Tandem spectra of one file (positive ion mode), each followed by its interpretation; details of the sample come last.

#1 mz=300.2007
95.0496 264 C6H7O+
99.0446 359 C5H7O2+
102.0921 713
115.0409 223
116.1077 159
123.1169 567 C9H15+
137.0597 157 C8H9O2+
143.0943 265
145.0515 741
159.0678 357
181.0508 381
202.1080 999 C9H16NO4+ (loss of C3H14O3)
203.1127 197
207.1002 174
216.1243 495 C10H18NO4+ (loss of C2H12O3)
245.1508 213
267.1223 173
298.1768 217
Result: Tentative composition C12H30NO7+. The call may need more than this one scan. RT 2.9 min.

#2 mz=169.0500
68.9977 106 C3HO2+
81.0342 28
84.9600 138
85.0264 23
91.0541 31
96.0197 21
108.0212 55
109.0289 45 C6H5O2+ (loss of C2H4O2)
111.0077 999 C5H3O3+ (loss of C3H6O)
111.0437 38
112.0096 80
124.0158 47
126.0304 256
127.0353 27
140.0345 21
141.0549 369 C7H9O3+ (loss of CO)
142.0584 27
151.0414 36
Result: [M+H]+ of C8H8O4; best candidate, uncertain: 2,6-Dimethoxyquinone, COC1=CC(=O)C=C(OC)C1=O. Likely class: Organooxygen compounds. RT 1.8 min.
Candidates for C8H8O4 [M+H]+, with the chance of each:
- 2,6-Dimethoxyquinone, COC1=CC(=O)C=C(OC)C1=O 0.60
- 2,5-Dimethoxy-1,4-benzoquinone, COC1=CC(=O)C(OC)=CC1=O 0.14
- 4,5-dimethoxycyclohexa-3,5-diene-1,2-dione, COC1=CC(=O)C(=O)C=C1OC 0.05
- 3,5-dimethoxycyclohexa-3,5-diene-1,2-dione, COC1=CC(=O)C(=O)C(OC)=C1 0.04
- none of these 0.17

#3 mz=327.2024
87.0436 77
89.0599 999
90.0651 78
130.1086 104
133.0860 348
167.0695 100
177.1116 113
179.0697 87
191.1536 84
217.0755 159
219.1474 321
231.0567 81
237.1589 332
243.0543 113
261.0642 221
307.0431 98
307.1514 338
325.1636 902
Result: [M+H]+ of C14H30O8; best candidate, uncertain: heptaethylene glycol, OCCOCCOCCOCCOCCOCCOCCO. Much of the strong signal is not assigned to this ion. RT 2.6 min.

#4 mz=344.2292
89.0604 999 C4H9O2+ (*CCOCCO)
133.0867 821 C6H13O3+ (*CCOCCOCCO)
153.0545 68 C8H9O3+
157.0797 52
177.1138 253 C8H17O4+ (*CCOCCOCCOCCO)
178.1170 53
181.0536 56
182.0839 60
185.0815 98 C9H13O4+
211.0737 59
217.0749 71
231.0574 63
243.0570 57
245.0723 51
283.1743 67
311.1628 55
327.2020 201 C14H31O8+ (loss of NH3)
342.1978 55
Result: Likely heptaethylene glycol, OCCOCCOCCOCCOCCOCCOCCO (C14H30O8, [M+NH4]+). Likely class: Organooxygen compounds. RT 2.6 min.
Candidates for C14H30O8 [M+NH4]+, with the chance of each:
- heptaethylene glycol, OCCOCCOCCOCCOCCOCCOCCO 0.90
- none of these 0.10

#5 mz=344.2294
89.0597 694 C4H9O2+ (*CCOCCO)
107.0697 52
125.0604 261 C7H9O2+
133.0862 767 C6H13O3+ (*CCOCCOCCO)
153.0548 576 C8H9O3+
154.0632 345 C8H10O3+•
155.0721 48 C8H11O3+
170.0589 95
177.1130 158 C8H17O4+ (*CCOCCOCCOCCO)
182.0848 53
185.0820 999 C9H13O4+
186.0820 46
211.0776 194
217.0769 66
225.0975 67
231.0549 66
243.0553 56
327.2021 74 C14H31O8+ (loss of NH3)
Result: Likely heptaethylene glycol, OCCOCCOCCOCCOCCOCCOCCO (C14H30O8, [M+NH4]+). Likely class: Organooxygen compounds. RT 2.6 min.
Candidates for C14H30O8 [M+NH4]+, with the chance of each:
- heptaethylene glycol, OCCOCCOCCOCCOCCOCCOCCO 0.83
- none of these 0.17

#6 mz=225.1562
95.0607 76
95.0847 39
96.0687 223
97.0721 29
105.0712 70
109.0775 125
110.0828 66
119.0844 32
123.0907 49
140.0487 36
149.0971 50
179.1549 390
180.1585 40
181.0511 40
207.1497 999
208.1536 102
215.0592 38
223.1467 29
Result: Unknown. RT 2.7 min.

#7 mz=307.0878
93.0335 115 C6H5O+
95.0602 103 C5H7N2+
96.0687 116
108.0447 167 C6H6NO+
120.0448 424 C7H6NO+ (*c1ccc(NC=O)cc1)
122.0714 122 C6H8N3+ (*Nc1nc(C)cc(C)n1)
123.0792 730 C6H9N3+•
124.0872 999 C6H10N3+ (*Nc1nc(C)cc(C)n1)
136.0399 303 C7H6NO2+
148.0515 641 C7H6N3O+
184.0071 502 C7H6NO3S+ (*S(=O)(=O)c1ccc(NC=O)cc1)
186.0339 229 C6H8N3O2S+ (*S(=O)(=O)Nc1nc(C)cc(C)n1)
204.0446 752 C6H10N3O3S+
213.1161 144 C12H13N4+ (loss of CH2O3S)
217.0734 111 C10H9N4O2+ (loss of C3H6OS)
241.1100 560 C13H13N4O+ (loss of H2O2S)
261.0671 96
307.0875 759 C13H15N4O3S+ (precursor)
Result: Likely Cc1cc(C)nc(NS(=O)(=O)c2ccc(NC=O)cc2)n1 (C13H14N4O3S, [M+H]+). RT 2.6 min.
Candidates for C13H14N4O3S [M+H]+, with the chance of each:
- Cc1cc(C)nc(NS(=O)(=O)c2ccc(NC=O)cc2)n1 0.72
- none of these 0.28

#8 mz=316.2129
81.0706 143 C6H9+
84.0812 50 C5H10N+
102.0914 999 C5H12NO+
103.0948 69
115.0396 157 C5H7O3+
123.1170 362 C9H15+
124.1212 51
128.1072 88 C7H14NO+
149.0594 62 C9H9O2+
167.0692 88
178.0639 137
179.0354 69
181.0513 46
182.0580 201
194.0570 144
197.0806 175
209.0827 73
316.2113 246 C16H30NO5+ (precursor)
Result: C16H30NO5+; most likely C16H29NO5 as [M+H]+. No structure assigned. This scan alone may not settle the call. RT 2.3 min.
Candidates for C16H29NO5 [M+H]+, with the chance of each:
- COC(=O)CCC(=O)OCCN1C(C)(C)CC(O)CC1(C)C 0.09
- CC1(C)CC(OC(=O)CCCC(=O)O)CC(C)(C)N1CCO (in silico) 0.03
- none of these 0.88

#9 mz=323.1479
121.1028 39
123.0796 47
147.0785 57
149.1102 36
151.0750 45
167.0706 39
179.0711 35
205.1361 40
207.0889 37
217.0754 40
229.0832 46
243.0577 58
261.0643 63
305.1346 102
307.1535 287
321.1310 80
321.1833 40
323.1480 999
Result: Low-mass fragments fit 121.1028 C9H13+. RT 2.7 min.

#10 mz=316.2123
81.0707 70 C6H9+
84.0807 70 C5H10N+
95.0862 46 C7H11+
102.0916 999 C5H12NO+
103.0946 50
115.0405 107 C5H7O3+
123.1179 371 C9H15+
128.1061 120
149.0594 93 C9H9O2+
167.0703 63 C9H11O3+
181.0491 38
182.0571 67
184.1707 40 C11H22NO+
194.0574 64
195.0652 39
197.0802 106
217.0405 39
316.2148 236 C16H30NO5+ (precursor)
Result: C16H30NO5+; most likely C16H29NO5 as [M+H]+. No structure assigned. This scan alone may not settle the call. RT 2.3 min.
Candidates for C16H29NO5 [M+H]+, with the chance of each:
- COC(=O)CCC(=O)OCCN1C(C)(C)CC(O)CC1(C)C 0.09
- CC1(C)CC(OC(=O)CCCC(=O)O)CC(C)(C)N1CCO (in silico) 0.03
- none of these 0.88

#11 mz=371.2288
89.0602 999 C4H9O2+
133.0871 846 C6H13O3+
134.0901 82
137.0629 92
177.1160 138
179.1166 73
193.1353 174
205.0533 66
209.0799 81
211.1460 333
215.0595 92
221.0648 68
233.0708 119
269.0704 70
352.1873 99
353.1999 93
369.1427 71
369.1912 678
Result: Tentative composition C16H35O9+. Another ion of the same compound would help confirm this. RT 2.8 min.

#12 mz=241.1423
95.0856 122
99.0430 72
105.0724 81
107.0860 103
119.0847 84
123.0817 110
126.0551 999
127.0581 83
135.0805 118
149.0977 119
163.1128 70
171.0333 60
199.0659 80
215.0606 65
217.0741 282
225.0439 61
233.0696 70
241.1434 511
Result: Neutral losses: C6H10O4 to 95.0856. Low-mass fragments fit 107.0860 C8H11+, 95.0856 C7H11+. RT 2.7 min.

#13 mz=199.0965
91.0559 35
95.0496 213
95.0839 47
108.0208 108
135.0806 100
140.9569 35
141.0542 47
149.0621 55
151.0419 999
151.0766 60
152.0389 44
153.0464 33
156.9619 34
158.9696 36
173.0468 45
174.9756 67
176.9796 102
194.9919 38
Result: Tentative composition C10H15O4+. The call may need more than this one scan. Much of the strong signal is not assigned to this ion. RT 2.1 min.

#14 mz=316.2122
81.0688 100
87.0459 58
102.0915 999 C5H12NO+
115.0392 98 C5H7O3+
123.1166 277 C9H15+
128.1060 103
149.0617 140 C9H9O2+
199.0263 56
217.0398 122
219.1487 83
235.0508 92
237.1589 80
259.0500 59
261.1568 116
267.1690 55
279.1681 113
297.1819 85
316.2097 225
Result: C16H30NO5+; most likely C16H29NO5 as [M+H]+. No structure assigned. This scan alone may not settle the call. RT 1.9 min.
Candidates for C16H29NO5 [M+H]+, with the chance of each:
- COC(=O)CCC(=O)OCCN1C(C)(C)CC(O)CC1(C)C 0.09
- CC1(C)CC(OC(=O)CCCC(=O)O)CC(C)(C)N1CCO (in silico) 0.03
- none of these 0.88

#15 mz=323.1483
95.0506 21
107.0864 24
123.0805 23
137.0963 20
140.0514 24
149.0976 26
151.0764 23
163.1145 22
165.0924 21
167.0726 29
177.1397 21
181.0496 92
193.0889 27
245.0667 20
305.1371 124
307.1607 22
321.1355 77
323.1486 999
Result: Tentative composition C17H23O6+. This scan alone may not settle the call. RT 2.9 min.

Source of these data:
Source given for the study: Mus musculus
Mass spectrometer: impact
Preparation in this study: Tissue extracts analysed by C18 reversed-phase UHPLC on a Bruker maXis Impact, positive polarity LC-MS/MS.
Study design: Untargeted metabolomics of mouse reproductive tract tissue after vaginal colonization with GBS, Candida or Trichomonas. Tissues sampled are vagina, cervix and uterus at different days post colonization.
Method: C18 RP-UHPLC positive maXis Impact
Repository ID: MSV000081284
